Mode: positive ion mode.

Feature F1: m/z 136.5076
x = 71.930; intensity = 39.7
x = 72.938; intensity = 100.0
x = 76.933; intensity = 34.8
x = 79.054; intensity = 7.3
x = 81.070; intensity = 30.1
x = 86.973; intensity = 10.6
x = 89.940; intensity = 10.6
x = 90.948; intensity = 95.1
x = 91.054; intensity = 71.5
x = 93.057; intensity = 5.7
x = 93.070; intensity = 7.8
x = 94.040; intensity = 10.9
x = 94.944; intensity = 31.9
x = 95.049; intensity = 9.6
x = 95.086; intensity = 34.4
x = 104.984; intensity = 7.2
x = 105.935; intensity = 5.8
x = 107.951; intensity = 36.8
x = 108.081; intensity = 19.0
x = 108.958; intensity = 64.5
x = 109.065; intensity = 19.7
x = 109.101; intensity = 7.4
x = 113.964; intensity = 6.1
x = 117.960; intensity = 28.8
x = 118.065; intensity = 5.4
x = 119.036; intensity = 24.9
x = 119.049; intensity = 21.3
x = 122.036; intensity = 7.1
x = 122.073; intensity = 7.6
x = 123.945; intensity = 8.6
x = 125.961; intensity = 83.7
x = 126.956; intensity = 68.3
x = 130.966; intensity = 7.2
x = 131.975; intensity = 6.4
Likely inorganic or metal-containing ion. Estimated probability 0.65. Eluted at 16.0 min.

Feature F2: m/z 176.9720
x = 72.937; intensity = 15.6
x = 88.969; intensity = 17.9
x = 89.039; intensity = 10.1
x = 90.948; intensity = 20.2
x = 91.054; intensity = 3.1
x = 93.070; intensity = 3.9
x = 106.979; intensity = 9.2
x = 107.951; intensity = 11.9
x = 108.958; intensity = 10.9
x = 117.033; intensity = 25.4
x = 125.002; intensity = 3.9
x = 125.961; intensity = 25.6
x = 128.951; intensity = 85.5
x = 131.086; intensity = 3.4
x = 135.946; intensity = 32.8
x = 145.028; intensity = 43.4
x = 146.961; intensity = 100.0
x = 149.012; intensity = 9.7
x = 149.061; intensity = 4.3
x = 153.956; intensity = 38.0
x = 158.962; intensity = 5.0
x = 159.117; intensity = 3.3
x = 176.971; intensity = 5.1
Likely iron adduct ion: FeC4H6N2ONa+. Estimated probability 0.93. Eluted at 16.0 min.

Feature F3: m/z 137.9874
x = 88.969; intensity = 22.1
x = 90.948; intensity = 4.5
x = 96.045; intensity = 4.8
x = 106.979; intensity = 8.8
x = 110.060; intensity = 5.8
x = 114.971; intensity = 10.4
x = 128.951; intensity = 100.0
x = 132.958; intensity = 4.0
Likely inorganic or metal-containing ion. Estimated probability 0.80. Eluted at 16.0 min.

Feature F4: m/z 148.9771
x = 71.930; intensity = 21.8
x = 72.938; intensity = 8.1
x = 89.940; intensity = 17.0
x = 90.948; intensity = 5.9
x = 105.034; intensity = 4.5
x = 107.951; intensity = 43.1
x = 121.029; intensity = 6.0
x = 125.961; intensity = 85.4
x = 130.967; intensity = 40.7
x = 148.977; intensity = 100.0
Likely iron adduct ion: FeC2H7NO3+. Estimated probability 0.97. Eluted at 15.9 min.

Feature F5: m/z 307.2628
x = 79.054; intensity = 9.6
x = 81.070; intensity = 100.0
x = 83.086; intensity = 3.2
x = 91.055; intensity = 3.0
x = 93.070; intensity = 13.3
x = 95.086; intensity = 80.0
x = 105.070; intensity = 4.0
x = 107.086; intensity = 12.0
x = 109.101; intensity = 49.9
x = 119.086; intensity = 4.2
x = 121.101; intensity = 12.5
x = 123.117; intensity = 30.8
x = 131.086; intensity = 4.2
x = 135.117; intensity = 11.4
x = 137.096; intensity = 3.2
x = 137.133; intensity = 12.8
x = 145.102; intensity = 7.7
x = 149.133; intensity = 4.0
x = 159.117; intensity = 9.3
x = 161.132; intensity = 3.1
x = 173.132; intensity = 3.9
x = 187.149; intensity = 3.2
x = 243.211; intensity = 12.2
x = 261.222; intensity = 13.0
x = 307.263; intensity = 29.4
Likely formula C20H34O2 ([M+H]+, ion C20H35O2+). Estimated probability 0.97. Eluted at 16.0 min.
Fragment ions: 307.263 C20H35O2+ precursor | 261.222 C18H29O+ | 243.211 C18H27+ | 159.117 C12H15+ | 149.133 C11H17+ | 145.102 C11H13+ | 137.133 C10H17+ | 135.117 C10H15+ | 131.086 C10H11+ | 123.117 C9H15+ | 121.101 C9H13+ | 119.086 C9H11+ | 109.101 C8H13+ | 107.086 C8H11+ | 95.086 C7H11+ | 93.070 C7H9+ | 81.070 C6H9+ | 79.054 C6H7+

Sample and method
Organism listed for the study: Solanum lycopersicum
Acquired on: Q Exactive
This injection: method: Scherzo column, positive ESI, Q Exactive; extract: methanol-water (1:1); material: soil
Data set: Tomato Endophyte Positive Mode
Tags: Tomato, Endophyte
MassIVE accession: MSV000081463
